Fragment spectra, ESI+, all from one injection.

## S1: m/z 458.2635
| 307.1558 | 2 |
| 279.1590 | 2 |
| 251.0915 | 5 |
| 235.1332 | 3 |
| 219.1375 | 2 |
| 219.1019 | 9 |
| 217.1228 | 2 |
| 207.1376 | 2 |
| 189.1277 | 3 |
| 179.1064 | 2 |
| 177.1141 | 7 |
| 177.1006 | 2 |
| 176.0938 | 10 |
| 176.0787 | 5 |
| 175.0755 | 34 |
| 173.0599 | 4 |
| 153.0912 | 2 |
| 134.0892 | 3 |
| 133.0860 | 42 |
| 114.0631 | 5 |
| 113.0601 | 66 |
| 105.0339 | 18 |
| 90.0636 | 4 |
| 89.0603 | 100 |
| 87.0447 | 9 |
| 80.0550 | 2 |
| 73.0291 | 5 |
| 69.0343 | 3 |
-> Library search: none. No formula scored well. Low-mass fragments fit 113.0601 C6H9O2+, 89.0603 C4H9O2+, 87.0447 C4H7O2+, 73.0291 C3H5O2+. It comes off at 625 s.

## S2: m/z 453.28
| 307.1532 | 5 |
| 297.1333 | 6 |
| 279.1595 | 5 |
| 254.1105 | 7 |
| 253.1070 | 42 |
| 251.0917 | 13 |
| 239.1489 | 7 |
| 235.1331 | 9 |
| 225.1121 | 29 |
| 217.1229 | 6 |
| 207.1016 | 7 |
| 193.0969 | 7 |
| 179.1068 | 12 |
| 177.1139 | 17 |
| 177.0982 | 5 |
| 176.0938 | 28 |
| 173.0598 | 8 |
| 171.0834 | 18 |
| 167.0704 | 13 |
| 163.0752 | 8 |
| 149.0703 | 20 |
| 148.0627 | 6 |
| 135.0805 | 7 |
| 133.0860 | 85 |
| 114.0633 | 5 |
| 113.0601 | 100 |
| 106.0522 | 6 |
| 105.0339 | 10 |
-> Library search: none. No formula scored well. Low-mass fragments fit 148.0627 C6H6N5+, 113.0601 C6H9O2+. It comes off at 626 s.

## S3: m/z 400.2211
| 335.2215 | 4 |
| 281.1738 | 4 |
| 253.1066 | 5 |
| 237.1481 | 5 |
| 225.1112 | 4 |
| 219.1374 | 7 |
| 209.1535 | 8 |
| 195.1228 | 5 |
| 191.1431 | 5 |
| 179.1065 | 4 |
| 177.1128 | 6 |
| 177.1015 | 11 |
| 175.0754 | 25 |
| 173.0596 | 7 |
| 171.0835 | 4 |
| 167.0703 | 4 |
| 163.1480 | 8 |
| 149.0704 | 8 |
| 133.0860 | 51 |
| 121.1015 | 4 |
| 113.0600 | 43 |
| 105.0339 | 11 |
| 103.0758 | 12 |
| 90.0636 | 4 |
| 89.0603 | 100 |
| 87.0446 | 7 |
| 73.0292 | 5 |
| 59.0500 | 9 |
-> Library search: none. No formula scored well. Low-mass fragments fit 113.0600 C6H9O2+, 103.0758 C5H11O2+, 89.0603 C4H9O2+, 87.0446 C4H7O2+, 59.0500 C3H7O+. It comes off at 622 s.

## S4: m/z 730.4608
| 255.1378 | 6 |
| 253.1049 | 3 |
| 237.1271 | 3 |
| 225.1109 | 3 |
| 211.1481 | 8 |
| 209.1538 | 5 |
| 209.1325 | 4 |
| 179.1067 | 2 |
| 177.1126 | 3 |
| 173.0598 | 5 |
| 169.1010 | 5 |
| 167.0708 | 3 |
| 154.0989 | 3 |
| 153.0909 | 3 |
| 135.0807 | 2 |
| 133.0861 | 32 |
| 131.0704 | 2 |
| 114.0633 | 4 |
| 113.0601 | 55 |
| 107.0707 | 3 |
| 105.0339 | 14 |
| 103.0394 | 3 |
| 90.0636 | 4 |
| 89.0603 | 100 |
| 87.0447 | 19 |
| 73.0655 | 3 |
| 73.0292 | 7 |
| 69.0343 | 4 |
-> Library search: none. No formula scored well. Low-mass fragments fit 113.0601 C6H9O2+, 89.0603 C4H9O2+, 87.0447 C4H7O2+, 73.0292 C3H5O2+. It comes off at 624 s.

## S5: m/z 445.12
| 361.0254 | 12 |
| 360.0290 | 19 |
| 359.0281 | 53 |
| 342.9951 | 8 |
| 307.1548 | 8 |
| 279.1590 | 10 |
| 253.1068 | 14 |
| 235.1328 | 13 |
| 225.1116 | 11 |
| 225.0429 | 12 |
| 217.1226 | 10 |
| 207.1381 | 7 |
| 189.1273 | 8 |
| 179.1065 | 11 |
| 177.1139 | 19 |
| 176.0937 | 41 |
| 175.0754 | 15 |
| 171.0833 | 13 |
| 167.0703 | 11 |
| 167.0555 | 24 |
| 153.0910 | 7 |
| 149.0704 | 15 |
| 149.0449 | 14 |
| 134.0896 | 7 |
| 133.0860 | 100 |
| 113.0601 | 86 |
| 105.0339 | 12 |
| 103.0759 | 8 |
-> Likely siloxane background ion. This scan alone may not settle the call. Confidence 0.93. It comes off at 626 s.

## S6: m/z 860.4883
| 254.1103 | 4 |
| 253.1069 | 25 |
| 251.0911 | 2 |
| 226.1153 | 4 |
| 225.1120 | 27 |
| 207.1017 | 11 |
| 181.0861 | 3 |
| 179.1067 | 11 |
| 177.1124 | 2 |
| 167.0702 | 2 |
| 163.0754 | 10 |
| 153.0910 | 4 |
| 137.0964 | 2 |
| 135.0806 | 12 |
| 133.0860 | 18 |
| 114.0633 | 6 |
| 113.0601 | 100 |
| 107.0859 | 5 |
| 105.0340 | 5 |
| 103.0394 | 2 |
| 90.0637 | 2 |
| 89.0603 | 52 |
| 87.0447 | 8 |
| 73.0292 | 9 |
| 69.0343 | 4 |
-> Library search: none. No formula scored well. Low-mass fragments fit 113.0601 C6H9O2+, 89.0603 C4H9O2+, 87.0447 C4H7O2+, 73.0292 C3H5O2+. It comes off at 626 s.

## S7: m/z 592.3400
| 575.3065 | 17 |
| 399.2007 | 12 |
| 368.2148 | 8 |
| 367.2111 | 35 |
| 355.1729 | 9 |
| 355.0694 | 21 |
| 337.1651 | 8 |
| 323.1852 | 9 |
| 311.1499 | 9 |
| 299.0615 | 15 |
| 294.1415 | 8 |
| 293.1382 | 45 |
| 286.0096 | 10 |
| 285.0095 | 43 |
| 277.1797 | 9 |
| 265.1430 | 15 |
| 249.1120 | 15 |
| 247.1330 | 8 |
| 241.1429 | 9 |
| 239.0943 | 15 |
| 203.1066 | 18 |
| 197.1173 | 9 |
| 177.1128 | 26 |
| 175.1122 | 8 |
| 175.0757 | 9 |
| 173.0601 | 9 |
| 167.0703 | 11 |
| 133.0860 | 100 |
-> Likely siloxane background ion. This scan alone may not settle the call. Confidence 0.79. It comes off at 623 s.

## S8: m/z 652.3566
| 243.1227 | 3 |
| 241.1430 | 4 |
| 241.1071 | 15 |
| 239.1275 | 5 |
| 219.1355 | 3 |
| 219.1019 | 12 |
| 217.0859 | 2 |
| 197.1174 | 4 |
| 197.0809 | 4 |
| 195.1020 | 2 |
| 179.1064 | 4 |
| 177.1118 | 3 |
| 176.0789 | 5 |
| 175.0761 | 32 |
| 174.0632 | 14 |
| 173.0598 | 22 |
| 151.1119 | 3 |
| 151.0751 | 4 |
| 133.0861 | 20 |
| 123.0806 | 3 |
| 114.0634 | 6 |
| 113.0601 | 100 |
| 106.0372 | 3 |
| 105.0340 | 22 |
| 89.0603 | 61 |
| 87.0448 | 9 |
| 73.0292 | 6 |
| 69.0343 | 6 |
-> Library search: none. No formula scored well. Low-mass fragments fit 113.0601 C6H9O2+, 89.0603 C4H9O2+, 87.0448 C4H7O2+, 73.0292 C3H5O2+, 69.0343 C4H5O+. It comes off at 624 s.

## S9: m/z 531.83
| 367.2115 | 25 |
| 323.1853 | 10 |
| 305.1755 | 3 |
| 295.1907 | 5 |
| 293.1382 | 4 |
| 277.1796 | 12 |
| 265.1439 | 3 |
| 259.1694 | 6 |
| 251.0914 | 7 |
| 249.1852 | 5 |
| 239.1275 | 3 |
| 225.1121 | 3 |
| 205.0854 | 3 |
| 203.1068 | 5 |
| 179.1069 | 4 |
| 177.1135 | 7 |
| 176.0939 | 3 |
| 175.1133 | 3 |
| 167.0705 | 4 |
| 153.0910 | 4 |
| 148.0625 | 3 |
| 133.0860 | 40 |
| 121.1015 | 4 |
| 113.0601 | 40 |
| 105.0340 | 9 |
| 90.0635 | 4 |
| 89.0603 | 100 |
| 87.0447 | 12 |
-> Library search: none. No formula scored well. Low-mass fragments fit 113.0601 C6H9O2+, 89.0603 C4H9O2+, 87.0447 C4H7O2+. It comes off at 625 s.

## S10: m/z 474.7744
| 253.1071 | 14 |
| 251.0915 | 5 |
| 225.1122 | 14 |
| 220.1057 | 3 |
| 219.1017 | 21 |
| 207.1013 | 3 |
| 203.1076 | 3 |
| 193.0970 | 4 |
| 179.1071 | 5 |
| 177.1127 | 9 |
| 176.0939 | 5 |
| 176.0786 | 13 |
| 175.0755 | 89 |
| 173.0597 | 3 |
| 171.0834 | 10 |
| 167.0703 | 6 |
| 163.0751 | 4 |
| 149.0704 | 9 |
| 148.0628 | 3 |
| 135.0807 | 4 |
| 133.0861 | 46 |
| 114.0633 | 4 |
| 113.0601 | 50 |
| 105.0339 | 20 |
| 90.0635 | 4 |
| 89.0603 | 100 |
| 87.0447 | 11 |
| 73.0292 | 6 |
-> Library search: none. No formula scored well. Low-mass fragments fit 113.0601 C6H9O2+, 89.0603 C4H9O2+, 87.0447 C4H7O2+, 73.0292 C3H5O2+. It comes off at 625 s.

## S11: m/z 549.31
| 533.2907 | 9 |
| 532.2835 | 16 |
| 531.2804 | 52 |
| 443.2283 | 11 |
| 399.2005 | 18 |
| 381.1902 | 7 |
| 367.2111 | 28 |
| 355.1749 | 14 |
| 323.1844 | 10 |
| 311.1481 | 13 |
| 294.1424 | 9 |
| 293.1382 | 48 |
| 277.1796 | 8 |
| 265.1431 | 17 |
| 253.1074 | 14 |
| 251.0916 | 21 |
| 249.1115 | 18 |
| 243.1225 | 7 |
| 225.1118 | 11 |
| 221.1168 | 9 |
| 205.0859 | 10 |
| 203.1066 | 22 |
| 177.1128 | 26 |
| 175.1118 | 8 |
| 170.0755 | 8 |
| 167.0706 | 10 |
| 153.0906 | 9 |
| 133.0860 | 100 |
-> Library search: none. No formula scored well. It comes off at 628 s.

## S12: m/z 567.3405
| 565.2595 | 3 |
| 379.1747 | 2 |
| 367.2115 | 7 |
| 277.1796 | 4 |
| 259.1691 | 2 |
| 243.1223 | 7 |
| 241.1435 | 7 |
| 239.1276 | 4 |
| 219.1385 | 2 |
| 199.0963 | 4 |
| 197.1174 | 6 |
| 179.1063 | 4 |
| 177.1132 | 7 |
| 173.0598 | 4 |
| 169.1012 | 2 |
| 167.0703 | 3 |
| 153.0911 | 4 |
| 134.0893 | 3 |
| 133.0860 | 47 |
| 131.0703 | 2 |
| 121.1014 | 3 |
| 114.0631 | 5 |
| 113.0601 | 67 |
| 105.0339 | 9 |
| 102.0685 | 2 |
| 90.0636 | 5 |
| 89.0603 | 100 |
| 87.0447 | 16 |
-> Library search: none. No formula scored well. Low-mass fragments fit 113.0601 C6H9O2+, 89.0603 C4H9O2+, 87.0447 C4H7O2+. It comes off at 625 s.

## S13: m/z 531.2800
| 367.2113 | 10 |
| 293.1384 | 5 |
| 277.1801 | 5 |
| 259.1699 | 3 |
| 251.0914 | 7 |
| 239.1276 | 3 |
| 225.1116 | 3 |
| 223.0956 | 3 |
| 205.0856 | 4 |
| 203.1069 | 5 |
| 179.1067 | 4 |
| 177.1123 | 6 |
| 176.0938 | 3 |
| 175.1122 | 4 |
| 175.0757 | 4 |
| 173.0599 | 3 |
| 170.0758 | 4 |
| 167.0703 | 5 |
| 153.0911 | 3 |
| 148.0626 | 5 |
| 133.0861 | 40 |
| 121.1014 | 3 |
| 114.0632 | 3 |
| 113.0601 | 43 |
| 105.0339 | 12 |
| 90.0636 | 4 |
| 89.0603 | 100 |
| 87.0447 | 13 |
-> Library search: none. No formula scored well. Low-mass fragments fit 148.0626 C6H6N5+, 113.0601 C6H9O2+, 89.0603 C4H9O2+, 87.0447 C4H7O2+. It comes off at 622 s.

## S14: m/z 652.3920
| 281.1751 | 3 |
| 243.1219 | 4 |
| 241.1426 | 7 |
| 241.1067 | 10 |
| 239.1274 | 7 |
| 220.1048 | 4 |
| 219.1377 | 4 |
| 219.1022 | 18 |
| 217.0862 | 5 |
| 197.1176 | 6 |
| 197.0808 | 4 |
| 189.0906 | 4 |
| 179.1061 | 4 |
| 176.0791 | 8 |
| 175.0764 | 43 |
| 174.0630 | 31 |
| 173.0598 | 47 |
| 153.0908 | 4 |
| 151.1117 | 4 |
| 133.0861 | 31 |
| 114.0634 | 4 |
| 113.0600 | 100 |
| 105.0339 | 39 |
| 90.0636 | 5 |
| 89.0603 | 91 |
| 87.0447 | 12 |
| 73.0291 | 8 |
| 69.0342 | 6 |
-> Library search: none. No formula scored well. Low-mass fragments fit 113.0600 C6H9O2+, 89.0603 C4H9O2+, 87.0447 C4H7O2+, 73.0291 C3H5O2+, 69.0342 C4H5O+. It comes off at 627 s.

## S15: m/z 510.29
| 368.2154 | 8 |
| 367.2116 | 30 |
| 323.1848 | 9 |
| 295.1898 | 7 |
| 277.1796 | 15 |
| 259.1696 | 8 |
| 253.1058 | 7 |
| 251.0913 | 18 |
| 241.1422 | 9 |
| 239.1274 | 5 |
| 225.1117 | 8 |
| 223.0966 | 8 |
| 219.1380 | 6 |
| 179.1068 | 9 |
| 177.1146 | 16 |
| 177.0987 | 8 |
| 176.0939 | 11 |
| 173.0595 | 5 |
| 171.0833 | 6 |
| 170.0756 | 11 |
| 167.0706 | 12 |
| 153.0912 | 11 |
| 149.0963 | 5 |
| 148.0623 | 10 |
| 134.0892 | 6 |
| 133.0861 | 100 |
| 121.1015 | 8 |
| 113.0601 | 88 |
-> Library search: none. No formula scored well. Low-mass fragments fit 148.0623 C6H6N5+, 121.1015 C9H13+, 113.0601 C6H9O2+. It comes off at 623 s.

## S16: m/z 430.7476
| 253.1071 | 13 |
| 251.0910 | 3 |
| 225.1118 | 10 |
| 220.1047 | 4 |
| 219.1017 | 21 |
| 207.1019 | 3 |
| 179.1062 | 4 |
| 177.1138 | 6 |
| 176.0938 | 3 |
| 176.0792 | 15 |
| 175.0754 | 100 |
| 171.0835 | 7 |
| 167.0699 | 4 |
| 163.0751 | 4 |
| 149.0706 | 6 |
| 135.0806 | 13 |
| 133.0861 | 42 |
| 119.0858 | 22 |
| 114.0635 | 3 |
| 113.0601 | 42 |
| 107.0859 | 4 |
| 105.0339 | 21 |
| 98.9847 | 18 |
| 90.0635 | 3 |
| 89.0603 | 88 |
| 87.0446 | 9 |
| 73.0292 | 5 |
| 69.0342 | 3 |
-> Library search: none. No formula scored well. Low-mass fragments fit 119.0858 C9H11+, 113.0601 C6H9O2+, 89.0603 C4H9O2+, 87.0446 C4H7O2+. It comes off at 623 s.

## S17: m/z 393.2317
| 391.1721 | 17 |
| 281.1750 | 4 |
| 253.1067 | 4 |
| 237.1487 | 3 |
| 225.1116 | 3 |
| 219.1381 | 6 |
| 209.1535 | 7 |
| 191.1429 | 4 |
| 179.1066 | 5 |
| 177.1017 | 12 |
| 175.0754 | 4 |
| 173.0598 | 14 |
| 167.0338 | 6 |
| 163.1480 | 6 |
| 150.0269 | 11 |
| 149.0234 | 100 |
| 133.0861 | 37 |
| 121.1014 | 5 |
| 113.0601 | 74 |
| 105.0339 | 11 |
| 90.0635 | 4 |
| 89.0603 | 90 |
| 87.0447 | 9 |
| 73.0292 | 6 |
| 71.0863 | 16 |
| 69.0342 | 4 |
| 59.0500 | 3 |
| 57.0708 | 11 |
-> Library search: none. No formula scored well. Low-mass fragments fit 113.0601 C6H9O2+, 89.0603 C4H9O2+, 87.0447 C4H7O2+, 73.0292 C3H5O2+, 71.0863 C5H11+, 57.0708 C4H9+. It comes off at 625 s.

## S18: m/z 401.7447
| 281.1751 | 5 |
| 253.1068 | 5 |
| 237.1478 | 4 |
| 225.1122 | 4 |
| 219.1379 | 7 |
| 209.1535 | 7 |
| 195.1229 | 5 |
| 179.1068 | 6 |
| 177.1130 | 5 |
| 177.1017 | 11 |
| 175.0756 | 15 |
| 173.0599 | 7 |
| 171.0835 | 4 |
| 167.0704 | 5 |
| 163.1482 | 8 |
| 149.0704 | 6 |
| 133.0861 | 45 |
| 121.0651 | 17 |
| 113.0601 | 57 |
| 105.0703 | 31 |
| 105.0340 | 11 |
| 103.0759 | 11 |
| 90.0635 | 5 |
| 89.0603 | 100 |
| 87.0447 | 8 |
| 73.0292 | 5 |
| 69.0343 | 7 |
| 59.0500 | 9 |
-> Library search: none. No formula scored well. Low-mass fragments fit 121.0651 C8H9O+, 113.0601 C6H9O2+, 105.0703 C8H9+, 103.0759 C5H11O2+, 89.0603 C4H9O2+, 87.0447 C4H7O2+, 69.0343 C4H5O+, 59.0500 C3H7O+. It comes off at 624 s.

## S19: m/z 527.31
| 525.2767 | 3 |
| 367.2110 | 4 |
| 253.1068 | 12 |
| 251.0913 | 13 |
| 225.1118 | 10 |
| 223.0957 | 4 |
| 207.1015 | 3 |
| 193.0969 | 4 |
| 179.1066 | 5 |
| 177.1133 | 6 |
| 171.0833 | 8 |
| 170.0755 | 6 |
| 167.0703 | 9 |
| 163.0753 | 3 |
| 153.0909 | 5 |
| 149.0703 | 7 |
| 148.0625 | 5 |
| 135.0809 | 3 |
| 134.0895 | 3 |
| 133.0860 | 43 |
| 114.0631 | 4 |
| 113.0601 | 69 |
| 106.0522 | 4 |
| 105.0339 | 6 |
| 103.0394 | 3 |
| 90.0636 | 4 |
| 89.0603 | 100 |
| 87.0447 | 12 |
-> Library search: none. No formula scored well. Low-mass fragments fit 148.0625 C6H6N5+, 113.0601 C6H9O2+, 89.0603 C4H9O2+, 87.0447 C4H7O2+. It comes off at 627 s.

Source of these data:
Organism or sample type: Theonella swinhoei
MS platform: Q Exactive
Study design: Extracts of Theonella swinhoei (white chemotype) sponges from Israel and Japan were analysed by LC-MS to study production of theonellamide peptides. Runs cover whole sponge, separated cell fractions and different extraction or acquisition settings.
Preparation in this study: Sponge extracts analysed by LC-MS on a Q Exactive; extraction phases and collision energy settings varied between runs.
Study: Theonella swinhoei (white chemotype)
Accession: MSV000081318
